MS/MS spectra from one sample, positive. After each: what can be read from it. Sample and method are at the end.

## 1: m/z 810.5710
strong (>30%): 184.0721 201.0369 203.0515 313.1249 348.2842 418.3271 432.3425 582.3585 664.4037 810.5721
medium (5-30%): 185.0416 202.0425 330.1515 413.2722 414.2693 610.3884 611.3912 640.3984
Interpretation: No annotation. Retention time: 8.4 min.

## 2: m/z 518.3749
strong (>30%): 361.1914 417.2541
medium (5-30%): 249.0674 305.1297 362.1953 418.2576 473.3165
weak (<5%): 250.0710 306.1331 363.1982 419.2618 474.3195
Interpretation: Candidate ion formulas, none certain: C31H53NO3P+ (68% of fragment height). Retention time: 8.4 min.

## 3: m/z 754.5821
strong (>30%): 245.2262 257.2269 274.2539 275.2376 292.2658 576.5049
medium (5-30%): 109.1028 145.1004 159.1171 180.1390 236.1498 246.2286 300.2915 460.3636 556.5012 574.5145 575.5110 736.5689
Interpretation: Likely formula C43H79NO9 ([M+H]+, ion C43H80NO9+). Retention time: 8.5 min.
Peaks:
  159.1171 = C12H15+
  180.1390 = C11H18NO+
  236.1498 = C10H22NO5+
  245.2262 = C18H29+
  257.2269 = C19H29+
  274.2539 = C19H32N+
  275.2376 = C19H31O+
  300.2915 = C18H38NO2+
  460.3636 = C25H50NO6+
  556.5012 = C41H64+•

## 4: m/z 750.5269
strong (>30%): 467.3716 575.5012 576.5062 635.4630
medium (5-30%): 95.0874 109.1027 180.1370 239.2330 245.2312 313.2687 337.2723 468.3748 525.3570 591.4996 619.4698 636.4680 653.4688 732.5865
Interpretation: Best ion formula, uncertain: C39H77NO10P+. Likely class: Glycerophospholipids. Retention time: 8.6 min.
Peaks:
  337.2723 = C21H37O3+
  467.3716 = C28H51O5+
  525.3570 = C26H54O8P+
  575.5012 = C37H67O4+
  591.4996 = C37H67O5+
  619.4698 = C34H68O7P+
  635.4630 = C34H68O8P+

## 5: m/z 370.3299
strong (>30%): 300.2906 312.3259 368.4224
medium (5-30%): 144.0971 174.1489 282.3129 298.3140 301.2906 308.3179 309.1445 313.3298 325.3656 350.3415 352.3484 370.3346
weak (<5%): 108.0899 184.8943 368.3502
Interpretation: Best ion formula, uncertain: C22H44NO3+. Retention time: 8.6 min.
Peaks:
  174.1489 = C9H20NO2+
  300.2906 = C18H38NO2+ (loss of C4H6O)
  312.3259 = C20H42NO+ (loss of C2H2O2)
  370.3346 = precursor

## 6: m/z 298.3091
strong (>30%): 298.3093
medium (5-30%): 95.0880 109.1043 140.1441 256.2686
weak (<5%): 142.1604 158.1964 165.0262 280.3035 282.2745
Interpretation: Ion formula C19H40NO+; adduct and structure open. Retention time: 8.6 min.

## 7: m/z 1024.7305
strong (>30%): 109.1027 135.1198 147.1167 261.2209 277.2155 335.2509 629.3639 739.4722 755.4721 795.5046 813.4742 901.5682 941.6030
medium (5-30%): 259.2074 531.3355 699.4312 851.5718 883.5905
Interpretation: By mass alone: 147.1167 C11H15+. Retention time: 8.7 min.

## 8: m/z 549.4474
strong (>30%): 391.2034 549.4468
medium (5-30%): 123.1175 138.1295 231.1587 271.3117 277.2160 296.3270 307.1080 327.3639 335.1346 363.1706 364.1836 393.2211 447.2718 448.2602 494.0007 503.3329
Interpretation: Ion formula C32H62NaO5+; adduct and structure open. Another ion of the same compound would help confirm this. Much of the strong signal is not assigned to this ion. Retention time: 8.7 min.

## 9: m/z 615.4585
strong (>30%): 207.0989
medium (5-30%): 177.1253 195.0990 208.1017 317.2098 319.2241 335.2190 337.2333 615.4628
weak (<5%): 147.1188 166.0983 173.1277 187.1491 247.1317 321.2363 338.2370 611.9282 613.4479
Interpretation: Best ion formula, uncertain: C36H64NaO6+. This spectrum alone may not be enough to confirm it. Retention time: 8.7 min.
Peaks:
  177.1253 = C10H18NaO+
  195.0990 = C9H16NaO3+
  207.0989 = C10H16NaO3+
  319.2241 = C18H32NaO3+
  335.2190 = C18H32NaO4+
  615.4628 = precursor

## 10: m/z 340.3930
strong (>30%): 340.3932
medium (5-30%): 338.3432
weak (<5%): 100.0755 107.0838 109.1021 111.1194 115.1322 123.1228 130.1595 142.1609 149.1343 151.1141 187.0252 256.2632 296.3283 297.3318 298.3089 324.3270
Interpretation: By mass alone: 130.1595 C8H20N+, 109.1021 C8H13+. Retention time: 8.8 min.

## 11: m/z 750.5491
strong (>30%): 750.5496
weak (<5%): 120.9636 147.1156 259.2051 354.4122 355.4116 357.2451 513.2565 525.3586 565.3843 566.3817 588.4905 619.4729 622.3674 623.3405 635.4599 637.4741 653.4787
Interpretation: Ion formula C41H77NNaO9+; adduct and structure open. A better scan would help confirm this. Retention time: 8.8 min.

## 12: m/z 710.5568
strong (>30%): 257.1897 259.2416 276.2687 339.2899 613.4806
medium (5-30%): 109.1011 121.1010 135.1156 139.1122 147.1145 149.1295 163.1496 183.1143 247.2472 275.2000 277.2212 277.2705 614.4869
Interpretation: Best ion formula, uncertain: C41H76NO8+. Retention time: 8.8 min.
Peaks:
  109.1011 = C8H13+
  121.1010 = C9H13+
  139.1122 = C9H15O+
  257.1897 = C18H25O+
  259.2416 = C19H31+
  275.2000 = C18H27O2+
  276.2687 = C19H34N+
  339.2899 = C21H39O3+
  613.4806 = C39H65O5+ (loss of C2H11NO3)

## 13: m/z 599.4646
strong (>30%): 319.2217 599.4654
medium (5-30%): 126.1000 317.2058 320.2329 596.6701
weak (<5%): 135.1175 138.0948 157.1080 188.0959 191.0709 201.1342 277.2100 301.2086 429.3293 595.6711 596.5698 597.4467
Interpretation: Best ion formula, uncertain: C36H64NaO5+. A better scan would help confirm this. Retention time: 8.8 min.

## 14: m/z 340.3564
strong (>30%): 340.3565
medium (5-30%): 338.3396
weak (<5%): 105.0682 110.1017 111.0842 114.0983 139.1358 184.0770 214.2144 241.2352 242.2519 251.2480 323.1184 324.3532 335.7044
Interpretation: Best ion formula, uncertain: C22H46NO+. A better scan would help confirm this. Retention time: 8.8 min.

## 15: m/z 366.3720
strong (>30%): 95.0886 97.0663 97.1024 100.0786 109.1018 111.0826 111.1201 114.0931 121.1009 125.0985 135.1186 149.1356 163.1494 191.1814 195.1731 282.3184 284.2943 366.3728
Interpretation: Best ion formula, uncertain: C24H48NO+. A better scan would help confirm this. Much of the strong signal is not assigned to this ion. Retention time: 8.9 min.

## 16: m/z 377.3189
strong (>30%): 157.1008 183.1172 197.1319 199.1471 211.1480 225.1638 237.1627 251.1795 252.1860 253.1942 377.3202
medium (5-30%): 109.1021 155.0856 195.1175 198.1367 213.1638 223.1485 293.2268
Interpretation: Best ion formula, uncertain: C28H41+. Retention time: 9.0 min.
Candidates, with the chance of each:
  CC(C)C(C)C=CC(C)C1CC=C2C3=C(CCC21C)C1(C)CCC(O)CC1=CC3 as [M+H-H2O]+, p=0.08
  CC(C)C(C)C=CC(C)C1CCC2C3=CC=C4C=CCCC4(C)C3=CCC21C as [M+H]+, p=0.07
  other, p=0.85
Peaks:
  109.1021 = C8H13+
  155.0856 = C12H11+
  157.1008 = C12H13+
  183.1172 = C14H15+
  195.1175 = C15H15+
  197.1319 = C15H17+
  211.1480 = C16H19+
  213.1638 = C16H21+
  223.1485 = C17H19+
  225.1638 = C17H21+
  251.1795 = C19H23+
  253.1942 = C19H25+
  293.2268 = C22H29+ (loss of C6H12)
  377.3202 = precursor

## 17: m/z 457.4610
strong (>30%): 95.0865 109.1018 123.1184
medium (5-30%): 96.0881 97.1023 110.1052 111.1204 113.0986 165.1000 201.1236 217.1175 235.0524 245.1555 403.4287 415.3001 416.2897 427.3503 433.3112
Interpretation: Best ion formula, uncertain: C29H61O3+. Retention time: 9.0 min.
Candidates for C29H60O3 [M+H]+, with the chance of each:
  nonacosane-7,9,10-triol, CCCCCCCCCCCCCCCCCCCC(O)C(O)CC(O)CCCCCC, p=0.04
  nonacosane-7,8,10-triol, CCCCCCCCCCCCCCCCCCCC(O)CC(O)C(O)CCCCCC, p=0.03
  nonacosane-10,12,15-triol, CCCCCCCCCCCCCCC(O)CCC(O)CC(O)CCCCCCCCC, p=0.03
  other, p=0.90
Peaks:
  95.0865 = C7H11+
  109.1018 = C8H13+
  403.4287 = C29H55+ (loss of 3 H2O)

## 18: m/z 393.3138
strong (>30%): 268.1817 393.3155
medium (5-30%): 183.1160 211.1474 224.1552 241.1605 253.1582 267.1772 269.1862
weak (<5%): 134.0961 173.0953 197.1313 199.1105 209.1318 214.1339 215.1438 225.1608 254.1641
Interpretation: Best ion formula, uncertain: C28H41O+. A better scan would help confirm this. Retention time: 9.0 min.
Candidates, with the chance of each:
  1alpha,25-dihydroxyvitamin D2, C=C1C(=CC=C2CCCC3(C)C2CCC3C(C)C=CC(C)C(C)(C)O)CC(O)CC1O as [M+H-2H2O]+, p=0.16
  ergosta-7,9(11),22-trien-3beta,5beta,6beta-triol, CC(C)C(C)C=CC(C)C1CCC2C3=CC(O)C4(O)CC(O)CCC4(C)C3=CCC21C as [M+H-2H2O]+, p=0.05
  C=C(C=CC(C)C1CCC2C3=CC=C4CCCCC4(C)C3CCC21C)C(C)C=O as [M+H]+, p=0.04
  other, p=0.75
Peaks:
  211.1474 = C16H19+
  215.1438 = C15H19O+
  241.1605 = C17H21O+
  253.1582 = C18H21O+
  268.1817 = C19H24O+•
  393.3155 = precursor

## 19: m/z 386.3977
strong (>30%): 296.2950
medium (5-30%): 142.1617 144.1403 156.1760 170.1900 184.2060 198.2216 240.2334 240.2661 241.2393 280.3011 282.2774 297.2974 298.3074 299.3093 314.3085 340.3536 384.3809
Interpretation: Best ion formula, uncertain: C24H52NO2+. A better scan would help confirm this. Much of the strong signal is not assigned to this ion. Retention time: 9.0 min.

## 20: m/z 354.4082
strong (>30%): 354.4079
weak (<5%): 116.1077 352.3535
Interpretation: Best ion formula, uncertain: C24H52N+. A better scan would help confirm this. Retention time: 9.0 min.

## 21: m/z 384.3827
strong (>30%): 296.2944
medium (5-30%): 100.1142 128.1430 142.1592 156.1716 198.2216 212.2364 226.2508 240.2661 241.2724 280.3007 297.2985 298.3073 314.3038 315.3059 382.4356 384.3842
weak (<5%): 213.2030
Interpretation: Likely formula C24H49NO2 ([M+H]+, ion C24H50NO2+). A better scan would help confirm this. Retention time: 9.0 min.
Peaks:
  128.1430 = C8H18N+
  142.1592 = C9H20N+
  198.2216 = C13H28N+
  212.2364 = C14H30N+
  280.3007 = C19H38N+
  296.2944 = C19H38NO+ (loss of C5H12O)
  384.3842 = precursor

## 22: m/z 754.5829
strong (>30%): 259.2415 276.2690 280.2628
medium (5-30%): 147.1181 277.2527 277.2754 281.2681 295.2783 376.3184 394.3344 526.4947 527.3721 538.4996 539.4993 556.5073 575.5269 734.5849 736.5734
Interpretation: Likely formula C43H79NO9 ([M+H]+, ion C43H80NO9+). Retention time: 9.1 min.
Peaks:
  259.2415 = C19H31+
  276.2690 = C19H34N+
  277.2527 = C19H33O+
  280.2628 = C18H34NO+
  394.3344 = C24H44NO3+
  575.5269 = C34H71O6+
  736.5734 = C43H78NO8+ (loss of H2O)

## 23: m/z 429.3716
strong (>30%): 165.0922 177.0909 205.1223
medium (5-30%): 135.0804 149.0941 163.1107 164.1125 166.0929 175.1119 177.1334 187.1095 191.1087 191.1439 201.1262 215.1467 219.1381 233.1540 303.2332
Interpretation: Likely formula C29H48O2 ([M+H]+, ion C29H49O2+). Retention time: 9.1 min.
Candidates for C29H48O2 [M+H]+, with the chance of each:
  C=C(C)CCCC(C)CCCC(C)CCCC1(C)CCc2c(C)c(O)c(C)c(C)c2O1, p=0.30
  C=C(C)C(CCC(C)CCCC(C)C)CCC1(C)CCc2c(C)c(O)c(C)c(C)c2O1, p=0.03
  other, p=0.67
Peaks:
  135.0804 = C9H11O+
  165.0922 = C10H13O2+
  175.1119 = C12H15O+
  177.0909 = C11H13O2+
  191.1439 = C13H19O+
  205.1223 = C13H17O2+
  219.1381 = C14H19O2+
  233.1540 = C15H21O2+
  303.2332 = C20H31O2+

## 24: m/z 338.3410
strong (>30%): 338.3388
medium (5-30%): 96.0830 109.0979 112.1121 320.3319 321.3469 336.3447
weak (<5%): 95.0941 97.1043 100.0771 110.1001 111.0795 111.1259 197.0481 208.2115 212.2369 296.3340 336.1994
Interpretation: Losses from the precursor: H2O to 320.3319. By mass alone: 112.1121 C7H14N+. Retention time: 9.1 min.

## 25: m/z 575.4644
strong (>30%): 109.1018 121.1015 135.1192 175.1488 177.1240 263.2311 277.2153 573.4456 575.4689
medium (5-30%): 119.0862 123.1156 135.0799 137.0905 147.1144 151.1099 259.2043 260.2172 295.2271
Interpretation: Best ion formula, uncertain: C36H63O5+. Retention time: 9.1 min.

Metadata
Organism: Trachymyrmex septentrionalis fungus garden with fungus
Mass spectrometer: maXis
This injection: method: C18 reverse phase, ESI positive, maXis Q-TOF; material: fungus garden; strain: JKS1884; extract: dichloromethane-methanol 2:1
Data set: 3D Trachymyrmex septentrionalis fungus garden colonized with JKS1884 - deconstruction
